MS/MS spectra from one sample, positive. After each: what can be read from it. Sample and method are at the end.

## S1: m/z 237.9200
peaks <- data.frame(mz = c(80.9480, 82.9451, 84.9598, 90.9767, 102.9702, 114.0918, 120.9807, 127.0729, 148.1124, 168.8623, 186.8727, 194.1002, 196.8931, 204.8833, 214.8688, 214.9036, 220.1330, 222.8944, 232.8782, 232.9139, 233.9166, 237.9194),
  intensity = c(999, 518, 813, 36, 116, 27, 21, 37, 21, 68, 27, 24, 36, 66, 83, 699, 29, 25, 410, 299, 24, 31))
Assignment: Likely inorganic or metal-containing ion. Retention 0.5 min.

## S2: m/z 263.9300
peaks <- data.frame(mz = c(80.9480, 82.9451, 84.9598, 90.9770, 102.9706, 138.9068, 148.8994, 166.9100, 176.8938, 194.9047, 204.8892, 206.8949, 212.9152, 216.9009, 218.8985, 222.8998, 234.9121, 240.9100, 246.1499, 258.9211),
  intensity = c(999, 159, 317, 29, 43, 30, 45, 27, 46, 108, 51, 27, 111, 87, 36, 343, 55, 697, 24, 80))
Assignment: Likely inorganic or metal-containing ion. Retention 0.5 min.

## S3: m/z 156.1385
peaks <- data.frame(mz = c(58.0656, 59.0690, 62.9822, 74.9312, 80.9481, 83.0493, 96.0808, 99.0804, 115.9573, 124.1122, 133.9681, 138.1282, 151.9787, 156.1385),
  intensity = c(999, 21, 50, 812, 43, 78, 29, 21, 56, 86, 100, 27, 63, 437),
  assignment = c("C3H8N+ (loss of C6H10O)", NA, NA, NA, NA, "C5H7O+ (loss of C4H11N)", NA, NA, NA, "C8H14N+ (loss of CH4O)", NA, NA, NA, "C9H18NO+ (precursor)"))
Assignment: Tentatively Triacetonamine, CC1(C)CC(=O)CC(C)(C)N1 (C9H17NO, [M+H]+). Likely class: Piperidines. Retention 0.4 min.
Ranked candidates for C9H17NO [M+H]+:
65% Triacetonamine, CC1(C)CC(=O)CC(C)(C)N1
3% 2,2,6,6-tetramethylpiperidin-3-one, CC1(C)CCC(=O)C(C)(C)N1
32% none of these

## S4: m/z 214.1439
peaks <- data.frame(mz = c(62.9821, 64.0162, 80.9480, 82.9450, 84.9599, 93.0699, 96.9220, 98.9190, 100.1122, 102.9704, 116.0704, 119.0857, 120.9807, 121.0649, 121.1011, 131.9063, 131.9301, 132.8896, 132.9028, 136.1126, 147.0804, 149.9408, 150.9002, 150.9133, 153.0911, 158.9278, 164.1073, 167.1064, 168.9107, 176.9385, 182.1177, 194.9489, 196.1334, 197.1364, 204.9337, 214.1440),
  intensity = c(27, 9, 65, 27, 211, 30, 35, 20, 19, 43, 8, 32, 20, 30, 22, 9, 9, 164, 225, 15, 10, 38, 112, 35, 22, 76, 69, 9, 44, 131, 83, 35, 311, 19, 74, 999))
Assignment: Ion formula C11H20NO3+; adduct and structure open. Retention 0.6 min.

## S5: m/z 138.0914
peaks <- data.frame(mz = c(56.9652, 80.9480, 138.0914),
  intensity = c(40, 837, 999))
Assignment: Ion formula C8H12NO+; adduct and structure open. Retention 0.5 min.

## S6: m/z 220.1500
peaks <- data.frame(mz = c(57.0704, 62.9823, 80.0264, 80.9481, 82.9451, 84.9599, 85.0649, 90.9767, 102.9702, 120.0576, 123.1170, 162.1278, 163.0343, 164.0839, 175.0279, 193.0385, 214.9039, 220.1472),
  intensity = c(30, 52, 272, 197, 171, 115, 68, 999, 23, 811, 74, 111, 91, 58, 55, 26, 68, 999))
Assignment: No formula scored well. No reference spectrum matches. Retention 0.5 min.

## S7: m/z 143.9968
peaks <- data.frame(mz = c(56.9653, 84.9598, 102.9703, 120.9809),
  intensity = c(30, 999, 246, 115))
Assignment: Reads as calcium adduct ion (CaC4H5N2Na+). Retention 0.5 min.

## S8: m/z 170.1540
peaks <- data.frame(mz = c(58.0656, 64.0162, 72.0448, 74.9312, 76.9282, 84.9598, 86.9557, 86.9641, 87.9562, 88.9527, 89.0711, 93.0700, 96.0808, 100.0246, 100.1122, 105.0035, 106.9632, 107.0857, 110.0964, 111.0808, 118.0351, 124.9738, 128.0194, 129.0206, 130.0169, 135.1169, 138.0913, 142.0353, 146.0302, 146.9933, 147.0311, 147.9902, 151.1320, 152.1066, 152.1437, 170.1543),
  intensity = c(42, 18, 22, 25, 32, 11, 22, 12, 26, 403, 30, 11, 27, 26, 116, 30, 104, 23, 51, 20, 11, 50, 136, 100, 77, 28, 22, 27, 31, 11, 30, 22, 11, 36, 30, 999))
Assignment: Ion C10H20NO+, likely [M+H]+ of C10H19NO; structure open. Retention 0.4 min.

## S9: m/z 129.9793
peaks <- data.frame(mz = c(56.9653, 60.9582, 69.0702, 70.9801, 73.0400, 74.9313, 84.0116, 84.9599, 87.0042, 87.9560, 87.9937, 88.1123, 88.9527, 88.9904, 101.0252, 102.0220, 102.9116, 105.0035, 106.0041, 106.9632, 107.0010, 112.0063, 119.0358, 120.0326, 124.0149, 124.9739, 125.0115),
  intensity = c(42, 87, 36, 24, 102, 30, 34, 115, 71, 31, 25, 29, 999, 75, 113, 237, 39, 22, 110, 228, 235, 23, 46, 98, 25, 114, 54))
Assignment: Reads as nickel adduct ion (NiC3H6NO+). Retention 0.4 min.

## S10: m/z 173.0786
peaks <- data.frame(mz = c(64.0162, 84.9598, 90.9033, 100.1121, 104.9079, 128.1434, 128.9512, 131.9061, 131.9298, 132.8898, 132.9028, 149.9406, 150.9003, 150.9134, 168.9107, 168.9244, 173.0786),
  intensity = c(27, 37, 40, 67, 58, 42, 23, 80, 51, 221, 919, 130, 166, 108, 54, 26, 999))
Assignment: Ion formula probably C6H14NaO4+. This scan alone may not settle the call. Much of the strong signal is not assigned to this ion. Retention 0.4 min.

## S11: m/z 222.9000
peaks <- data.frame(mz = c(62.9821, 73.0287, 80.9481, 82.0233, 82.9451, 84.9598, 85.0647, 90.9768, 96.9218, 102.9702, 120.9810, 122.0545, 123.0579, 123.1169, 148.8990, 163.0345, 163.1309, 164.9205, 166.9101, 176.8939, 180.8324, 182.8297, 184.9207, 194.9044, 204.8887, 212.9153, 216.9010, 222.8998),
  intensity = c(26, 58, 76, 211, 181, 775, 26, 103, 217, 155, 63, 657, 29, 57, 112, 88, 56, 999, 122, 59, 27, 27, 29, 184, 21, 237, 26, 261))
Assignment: Losses from the precursor: CO to 194.9044, C2H2O3 to 148.8990. No formula scored well. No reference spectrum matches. Retention 0.5 min.

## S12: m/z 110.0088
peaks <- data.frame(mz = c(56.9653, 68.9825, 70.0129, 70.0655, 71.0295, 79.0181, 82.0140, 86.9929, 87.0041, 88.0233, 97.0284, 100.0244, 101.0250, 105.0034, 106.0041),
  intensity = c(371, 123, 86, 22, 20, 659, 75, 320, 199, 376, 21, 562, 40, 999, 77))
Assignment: Reads as magnesium adduct ion (MgC3H4NO2+). This scan alone may not settle the call. Retention 0.4 min.

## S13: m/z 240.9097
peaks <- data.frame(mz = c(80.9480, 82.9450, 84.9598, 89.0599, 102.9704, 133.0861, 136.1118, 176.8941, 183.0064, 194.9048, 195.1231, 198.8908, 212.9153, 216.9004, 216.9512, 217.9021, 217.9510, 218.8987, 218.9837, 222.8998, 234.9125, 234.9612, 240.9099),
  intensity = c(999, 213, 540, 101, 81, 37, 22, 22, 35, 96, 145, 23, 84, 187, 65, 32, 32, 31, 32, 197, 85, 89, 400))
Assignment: Likely inorganic or metal-containing ion. Retention 0.5 min.

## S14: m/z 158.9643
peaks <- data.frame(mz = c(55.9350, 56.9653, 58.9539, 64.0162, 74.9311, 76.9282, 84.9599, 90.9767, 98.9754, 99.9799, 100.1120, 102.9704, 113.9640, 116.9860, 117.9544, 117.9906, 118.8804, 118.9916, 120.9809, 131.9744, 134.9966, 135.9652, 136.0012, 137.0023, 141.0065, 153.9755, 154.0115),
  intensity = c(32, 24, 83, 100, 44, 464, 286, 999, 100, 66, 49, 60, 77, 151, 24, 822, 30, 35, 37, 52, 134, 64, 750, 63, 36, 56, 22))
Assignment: Likely inorganic or metal-containing ion. Retention 0.4 min.

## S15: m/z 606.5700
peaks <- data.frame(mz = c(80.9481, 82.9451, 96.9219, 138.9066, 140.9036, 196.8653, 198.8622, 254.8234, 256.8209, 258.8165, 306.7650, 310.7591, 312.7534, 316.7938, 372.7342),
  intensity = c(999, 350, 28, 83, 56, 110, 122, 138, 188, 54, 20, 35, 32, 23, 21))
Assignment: Likely inorganic or metal-containing ion. Retention 0.4 min.

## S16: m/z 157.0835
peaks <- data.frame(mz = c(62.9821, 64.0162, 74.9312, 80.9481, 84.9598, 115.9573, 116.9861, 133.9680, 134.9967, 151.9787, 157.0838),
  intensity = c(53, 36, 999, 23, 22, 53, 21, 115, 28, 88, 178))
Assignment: Ion formula probably C6H14NaO3+. This scan alone may not settle the call. Much of the strong signal is not assigned to this ion. Retention 0.5 min.

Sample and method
Source given for the study: environmental samples
Mass spectrometer: Q Exactive
Preparation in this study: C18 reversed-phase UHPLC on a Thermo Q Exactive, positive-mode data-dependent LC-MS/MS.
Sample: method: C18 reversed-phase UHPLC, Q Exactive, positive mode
Data set: EMP 500 Metabolomics
